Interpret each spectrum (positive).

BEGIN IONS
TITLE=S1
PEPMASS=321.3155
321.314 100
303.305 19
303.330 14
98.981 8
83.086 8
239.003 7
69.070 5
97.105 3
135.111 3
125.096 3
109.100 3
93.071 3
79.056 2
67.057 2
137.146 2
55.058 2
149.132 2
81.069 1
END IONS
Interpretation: Tentative composition C22H41O+. Eluted at 4.6 min.

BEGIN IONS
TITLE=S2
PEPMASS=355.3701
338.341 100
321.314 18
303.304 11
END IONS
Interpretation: Tentative composition C22H47N2O+. Estimated probability 0.81. Eluted at 4.6 min.
Fragment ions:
- 338.341 = C22H44NO+ (NH3 lost)

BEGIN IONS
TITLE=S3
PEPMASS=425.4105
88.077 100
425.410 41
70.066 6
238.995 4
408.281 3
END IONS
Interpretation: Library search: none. Tentative formulas, best first: C26H53N2O2+ 0.37. By mass alone: 88.077 C4H10NO+, 70.066 C4H8N+. Eluted at 4.6 min.

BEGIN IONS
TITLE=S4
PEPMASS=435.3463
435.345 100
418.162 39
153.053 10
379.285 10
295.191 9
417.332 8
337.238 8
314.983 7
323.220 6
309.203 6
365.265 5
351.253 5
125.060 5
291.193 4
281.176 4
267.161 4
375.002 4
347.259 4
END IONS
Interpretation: Tentative composition C27H47O4+. This scan alone may not settle the call. Eluted at 4.6 min.

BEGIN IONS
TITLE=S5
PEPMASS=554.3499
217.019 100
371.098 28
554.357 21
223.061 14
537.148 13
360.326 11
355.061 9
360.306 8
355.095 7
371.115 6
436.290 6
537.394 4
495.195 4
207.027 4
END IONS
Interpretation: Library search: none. Tentative formulas, best first: C30H52NO6S+ 0.11. Eluted at 4.7 min.

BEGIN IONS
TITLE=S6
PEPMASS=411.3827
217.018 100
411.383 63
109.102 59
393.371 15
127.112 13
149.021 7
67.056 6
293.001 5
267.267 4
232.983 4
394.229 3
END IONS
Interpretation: Tentative composition C26H51O3+. Eluted at 4.7 min.

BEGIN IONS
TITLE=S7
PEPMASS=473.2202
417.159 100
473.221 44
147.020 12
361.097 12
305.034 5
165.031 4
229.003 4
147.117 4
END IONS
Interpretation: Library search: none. Tentative formulas, best first: C23H39O6P2+ 0.27. Neutral losses: C4H8 to 417.159. Eluted at 4.7 min.

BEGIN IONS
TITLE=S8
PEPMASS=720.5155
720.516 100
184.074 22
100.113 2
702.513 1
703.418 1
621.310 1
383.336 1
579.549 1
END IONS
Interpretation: Tentative composition C38H75NO9P+. Estimated probability 0.61. Eluted at 4.7 min.
Fragment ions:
- 720.516 = C38H75NO9P+ (precursor)
- 702.513 = C38H73NO8P+ (H2O lost)
- 184.074 = C5H15NO4P+
- 100.113 = C6H14N+

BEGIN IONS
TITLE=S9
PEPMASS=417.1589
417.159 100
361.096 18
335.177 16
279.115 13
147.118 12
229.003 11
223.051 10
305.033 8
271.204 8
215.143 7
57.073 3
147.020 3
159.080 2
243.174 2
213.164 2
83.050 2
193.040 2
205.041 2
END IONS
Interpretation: Ion C19H31O6P2+, likely [M+H]+ of C19H30O6P2; structure open. Estimated probability 0.87. Eluted at 4.7 min.
Fragment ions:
- 417.159 = C19H31O6P2+ (precursor)
- 361.096 = C15H23O6P2+ (C4H8 lost)
- 335.177 = C19H28O3P+ (H3O3P lost)
- 305.033 = C11H15O6P2+
- 243.174 = C17H23O+
- 229.003 = C5H11O6P2+
- 215.143 = C15H19O+
- 213.164 = C16H21+
- 159.080 = C11H11O+
- 147.118 = C11H15+
- 147.020 = C5H8O3P+
- 83.050 = C5H7O+
Structure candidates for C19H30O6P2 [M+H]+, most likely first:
- CC(C)(C)c1ccc(OP2OCC3(COP(O)OC3)CO2)c(C(C)(C)C)c1, p=49%
- something else, p=51%

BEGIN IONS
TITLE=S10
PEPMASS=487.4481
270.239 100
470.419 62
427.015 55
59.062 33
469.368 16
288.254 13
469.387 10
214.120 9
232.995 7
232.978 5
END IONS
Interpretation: Tentative composition C28H59N2O4+. This ion alone may not settle the call. Eluted at 4.7 min.

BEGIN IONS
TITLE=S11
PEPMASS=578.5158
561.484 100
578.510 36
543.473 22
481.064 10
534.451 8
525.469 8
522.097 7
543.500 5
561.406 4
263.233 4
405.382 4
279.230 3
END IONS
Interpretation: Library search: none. Tentative formulas, best first: C36H68NO4+ 0.12. Eluted at 4.7 min.

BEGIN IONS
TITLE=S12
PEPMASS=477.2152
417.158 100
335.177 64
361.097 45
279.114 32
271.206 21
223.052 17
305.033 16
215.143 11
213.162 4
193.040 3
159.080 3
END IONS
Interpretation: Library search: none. Tentative formulas, best first: C31H29N2O3+ 0.14. Eluted at 4.8 min.

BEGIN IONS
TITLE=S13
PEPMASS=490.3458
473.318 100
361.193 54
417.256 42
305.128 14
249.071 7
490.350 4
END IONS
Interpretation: Tentative composition C29H49NO3P+. Estimated probability 0.78. Eluted at 4.8 min.
Fragment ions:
- 490.350 = C29H49NO3P+ (precursor)
- 473.318 = C29H46O3P+ (NH3 lost)
- 417.256 = C25H38O3P+ (C4H11N lost)
- 361.193 = C21H30O3P+
Structure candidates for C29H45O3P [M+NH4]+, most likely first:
- bis(2,4-ditert-butylphenyl) methyl phosphite, COP(Oc1ccc(C(C)(C)C)cc1C(C)(C)C)Oc1ccc(C(C)(C)C)cc1C(C)(C)C, p=30%
- CC(C)(C)c1ccc(OP(C)(=O)Oc2ccc(C(C)(C)C)cc2C(C)(C)C)c(C(C)(C)C)c1, p=11%
- something else, p=59%

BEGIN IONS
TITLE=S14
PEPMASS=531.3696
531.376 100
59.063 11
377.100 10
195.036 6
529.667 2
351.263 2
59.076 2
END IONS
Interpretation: Tentative composition C31H52N2O3P+. This ion alone may not settle the call. Eluted at 4.8 min.

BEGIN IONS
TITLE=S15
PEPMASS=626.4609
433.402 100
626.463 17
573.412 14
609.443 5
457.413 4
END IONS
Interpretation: Ion C35H64NO8+, likely [M+NH4]+ of C35H60O8; structure open. Estimated probability 0.80. Eluted at 4.8 min.
Fragment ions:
- 626.463 = C35H64NO8+ (precursor)
- 573.412 = C35H57O6+ (2 H2O + NH3 lost)
- 433.402 = C29H53O2+
Structure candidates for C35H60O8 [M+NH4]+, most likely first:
- CCCCCCCCCCCCCCCCCCCCCCCc1cc(O)cc(OC2OC(C(=O)O)C(O)C(O)C2O)c1 (in silico), p=14%
- CCCCCCCCCCCCCCCCCCCCCc1cc(OC)c(C)c(OC2OC(C(=O)O)C(O)C(O)C2O)c1 (in silico), p=3%
- something else, p=83%

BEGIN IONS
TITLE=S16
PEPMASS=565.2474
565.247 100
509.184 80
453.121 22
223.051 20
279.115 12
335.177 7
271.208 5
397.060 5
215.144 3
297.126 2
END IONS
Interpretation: Tentative composition C29H43O7P2+. Estimated probability 0.58. Eluted at 4.8 min.
Fragment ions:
- 565.247 = C29H43O7P2+ (precursor)
- 509.184 = C25H35O7P2+ (C4H8 lost)
- 453.121 = C21H27O7P2+
- 397.060 = C17H19O7P2+
- 271.208 = C19H27O+
- 215.144 = C15H19O+

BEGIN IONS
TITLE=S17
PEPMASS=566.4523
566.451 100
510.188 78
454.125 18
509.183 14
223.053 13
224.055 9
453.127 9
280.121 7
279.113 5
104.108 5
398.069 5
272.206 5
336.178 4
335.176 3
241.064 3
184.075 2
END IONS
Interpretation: Tentative composition C30H65NO6P+. Eluted at 4.8 min.

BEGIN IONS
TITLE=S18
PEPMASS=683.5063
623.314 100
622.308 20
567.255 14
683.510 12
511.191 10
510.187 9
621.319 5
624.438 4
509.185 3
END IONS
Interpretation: Tentative composition C36H73N2NaO6P+. Much of the strong signal is not assigned to this ion. Eluted at 4.8 min.

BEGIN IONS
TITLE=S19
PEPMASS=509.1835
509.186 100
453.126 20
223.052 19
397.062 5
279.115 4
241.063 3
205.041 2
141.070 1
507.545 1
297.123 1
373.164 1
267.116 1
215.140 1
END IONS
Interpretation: Likely metal adduct ion. Estimated probability 0.66. Eluted at 4.8 min.

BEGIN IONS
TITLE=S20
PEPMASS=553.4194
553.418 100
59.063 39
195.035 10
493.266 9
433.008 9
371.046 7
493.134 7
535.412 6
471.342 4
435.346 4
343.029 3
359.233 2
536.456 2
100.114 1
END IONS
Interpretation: Tentative composition C31H57N2O6+. This ion alone may not settle the call. Eluted at 4.9 min.

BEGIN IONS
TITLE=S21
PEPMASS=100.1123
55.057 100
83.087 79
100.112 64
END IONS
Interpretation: Composition C6H14N+; not identified further. Eluted at 5.0 min.

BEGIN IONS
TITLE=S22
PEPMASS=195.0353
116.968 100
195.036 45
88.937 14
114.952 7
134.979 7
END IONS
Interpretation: Likely inorganic or metal-containing ion. Estimated probability 0.80. Eluted at 5.0 min.

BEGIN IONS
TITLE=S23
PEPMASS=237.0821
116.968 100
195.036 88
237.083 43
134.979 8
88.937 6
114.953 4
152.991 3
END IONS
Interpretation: Probably not a sample metabolite as such: calcium adduct ion, CaC8H21O3S+. Estimated probability 0.93. Eluted at 5.0 min.

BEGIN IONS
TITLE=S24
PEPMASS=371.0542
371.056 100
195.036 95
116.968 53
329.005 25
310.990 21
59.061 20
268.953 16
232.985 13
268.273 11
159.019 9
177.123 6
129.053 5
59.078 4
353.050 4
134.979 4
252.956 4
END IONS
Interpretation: Likely metal adduct ion. This scan alone may not settle the call. Estimated probability 0.70. Eluted at 5.0 min.

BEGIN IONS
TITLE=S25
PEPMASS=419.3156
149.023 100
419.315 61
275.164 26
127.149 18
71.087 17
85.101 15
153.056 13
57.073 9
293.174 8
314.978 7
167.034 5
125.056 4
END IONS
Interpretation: [M+H]+ of C26H42O4; probably Diisononyl phthalate, CC(C)CCCCCCOC(=O)c1ccccc1C(=O)OCCCCCCC(C)C or a near isomer. Estimated probability 0.75. Eluted at 5.0 min.
Fragment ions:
- 419.315 = C26H43O4+ (precursor)
- 293.174 = C17H25O4+
- 275.164 = C17H23O3+
- 167.034 = C8H7O4+
- 153.056 = C8H9O3+
- 149.023 = C8H5O3+
- 127.149 = C9H19+
- 85.101 = C6H13+
Structure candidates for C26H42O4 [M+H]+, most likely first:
- Diisononyl phthalate, CC(C)CCCCCCOC(=O)c1ccccc1C(=O)OCCCCCCC(C)C, p=75%
- Bis(3,5,5-trimethylhexyl) phthalate, CC(CCOC(=O)c1ccccc1C(=O)OCCC(C)CC(C)(C)C)CC(C)(C)C, p=8%
- something else, p=17%

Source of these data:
Organism: Homo sapiens
Study design: Plasma from patients with treatment-resistant depression undergoing electroconvulsive therapy was profiled by untargeted LC-MS. Samples were taken before the first ECT treatment and about 3 weeks later, before the tenth treatment, to look for biomarkers of treatment response.
Time: baseline before first ECT
Treatment: electroconvulsive therapy
Clinical group: treatment-resistant depression
Method: QTOF positive mode
Material: blood plasma
Dataset: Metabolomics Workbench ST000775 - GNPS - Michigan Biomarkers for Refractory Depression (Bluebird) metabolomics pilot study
Keywords: Metabolomics Workbench, ST000775, MS analysis
